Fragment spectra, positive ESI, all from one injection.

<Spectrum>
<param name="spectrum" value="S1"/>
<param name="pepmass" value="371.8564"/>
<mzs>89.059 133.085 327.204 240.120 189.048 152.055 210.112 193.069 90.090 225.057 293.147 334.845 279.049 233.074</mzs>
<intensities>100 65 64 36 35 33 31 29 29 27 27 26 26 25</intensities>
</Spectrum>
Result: Fragments with one fitting formula: 90.090 C4H12NO+, 89.059 C4H9O2+. Often a marker: 89.059 (polyethylene glycol unit); isomers are possible. Formula: undetermined. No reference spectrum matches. Retention 3.5 min.

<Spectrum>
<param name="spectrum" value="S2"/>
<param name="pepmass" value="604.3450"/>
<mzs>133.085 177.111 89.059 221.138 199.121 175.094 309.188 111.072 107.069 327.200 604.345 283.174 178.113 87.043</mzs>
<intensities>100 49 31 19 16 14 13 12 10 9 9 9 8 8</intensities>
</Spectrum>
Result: Fragments with one fitting formula: 107.069 C4H11O3+, 89.059 C4H9O2+, 87.043 C4H7O2+. Often a marker: 89.059 (polyethylene glycol unit); isomers are possible. Formula: undetermined. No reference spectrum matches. Retention 3.6 min.

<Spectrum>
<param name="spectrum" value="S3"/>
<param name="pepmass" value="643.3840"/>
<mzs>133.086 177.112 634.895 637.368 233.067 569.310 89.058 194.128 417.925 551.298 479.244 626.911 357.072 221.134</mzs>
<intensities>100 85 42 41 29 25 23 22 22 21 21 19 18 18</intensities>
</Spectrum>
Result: Best ion formula, uncertain: C30H61KNaO10+. This ion alone may not settle the call. Retention 3.7 min.

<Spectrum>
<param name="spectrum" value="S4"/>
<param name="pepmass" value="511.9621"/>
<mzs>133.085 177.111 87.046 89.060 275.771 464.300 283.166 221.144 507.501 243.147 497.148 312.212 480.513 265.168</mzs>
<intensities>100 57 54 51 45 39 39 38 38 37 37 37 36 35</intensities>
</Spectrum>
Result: Fragments with one fitting formula: 89.060 C4H9O2+, 87.046 C4H7O2+. Often a marker: 89.060 (polyethylene glycol unit); isomers are possible. Formula: undetermined. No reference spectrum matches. Retention 3.8 min.

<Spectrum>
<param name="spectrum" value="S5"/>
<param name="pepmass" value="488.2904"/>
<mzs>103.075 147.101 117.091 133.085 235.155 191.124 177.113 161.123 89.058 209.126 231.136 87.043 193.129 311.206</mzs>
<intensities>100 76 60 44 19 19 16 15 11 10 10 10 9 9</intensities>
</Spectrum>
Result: Fragments with one fitting formula: 89.058 C4H9O2+, 87.043 C4H7O2+. Formula: undetermined. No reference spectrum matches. Retention 4.7 min.

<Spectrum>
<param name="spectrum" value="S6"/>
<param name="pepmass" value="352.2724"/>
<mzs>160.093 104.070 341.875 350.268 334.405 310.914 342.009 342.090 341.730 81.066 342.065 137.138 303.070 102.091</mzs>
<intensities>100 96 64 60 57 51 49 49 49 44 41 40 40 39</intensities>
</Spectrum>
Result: Fragments with one fitting formula: 104.070 C4H10NO2+. Formula: undetermined. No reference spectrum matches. Retention 5.1 min.

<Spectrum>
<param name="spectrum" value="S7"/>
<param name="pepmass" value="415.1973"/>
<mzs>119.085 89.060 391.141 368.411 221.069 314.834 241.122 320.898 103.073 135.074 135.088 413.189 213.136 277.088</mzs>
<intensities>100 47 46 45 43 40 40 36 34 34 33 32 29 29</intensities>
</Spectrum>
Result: Fragments with one fitting formula: 89.060 C4H9O2+. Often a marker: 89.060 (polyethylene glycol unit); isomers are possible. Formula: undetermined. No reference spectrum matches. Retention 5.2 min.

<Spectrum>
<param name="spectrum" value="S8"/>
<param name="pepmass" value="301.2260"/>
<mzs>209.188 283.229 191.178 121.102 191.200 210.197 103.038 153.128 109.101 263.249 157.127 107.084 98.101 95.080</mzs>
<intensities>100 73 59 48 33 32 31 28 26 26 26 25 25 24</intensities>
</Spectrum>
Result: Fragments with one fitting formula: 121.102 C9H13+. Formula: undetermined. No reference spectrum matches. Retention 6.0 min.

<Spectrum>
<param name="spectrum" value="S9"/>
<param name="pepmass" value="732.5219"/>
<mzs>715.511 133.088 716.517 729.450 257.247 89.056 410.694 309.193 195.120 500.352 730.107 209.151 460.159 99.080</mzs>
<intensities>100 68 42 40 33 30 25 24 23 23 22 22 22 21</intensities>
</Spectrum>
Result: Formula: undetermined. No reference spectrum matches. Retention 6.6 min.

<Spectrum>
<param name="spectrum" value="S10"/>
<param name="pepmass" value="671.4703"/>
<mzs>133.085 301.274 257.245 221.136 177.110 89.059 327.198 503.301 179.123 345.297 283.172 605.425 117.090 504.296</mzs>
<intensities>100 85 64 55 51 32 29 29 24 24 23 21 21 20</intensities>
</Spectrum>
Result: Fragments with one fitting formula: 89.059 C4H9O2+. Often a marker: 89.059 (polyethylene glycol unit); isomers are possible. Formula: undetermined. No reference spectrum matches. Retention 6.6 min.

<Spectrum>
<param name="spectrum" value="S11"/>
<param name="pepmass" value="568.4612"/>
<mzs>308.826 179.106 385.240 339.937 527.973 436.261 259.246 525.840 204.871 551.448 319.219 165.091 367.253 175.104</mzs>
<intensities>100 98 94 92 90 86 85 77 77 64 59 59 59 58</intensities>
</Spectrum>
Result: Formula: undetermined. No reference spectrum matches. Retention 8.0 min.

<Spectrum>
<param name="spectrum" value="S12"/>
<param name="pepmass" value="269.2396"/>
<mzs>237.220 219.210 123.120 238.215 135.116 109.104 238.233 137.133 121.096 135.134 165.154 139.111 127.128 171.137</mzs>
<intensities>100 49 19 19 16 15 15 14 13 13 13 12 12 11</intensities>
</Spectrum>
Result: Formula: undetermined. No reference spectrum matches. Retention 8.1 min.

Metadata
Organism: Homo sapiens
Acquired on: maXis
Extract: ethanol-water 1:1
Method: C18 reverse phase, ESI positive, maXis
Clinical group: healthy
Material: facial skin swab
Study: Shiseido skin samples
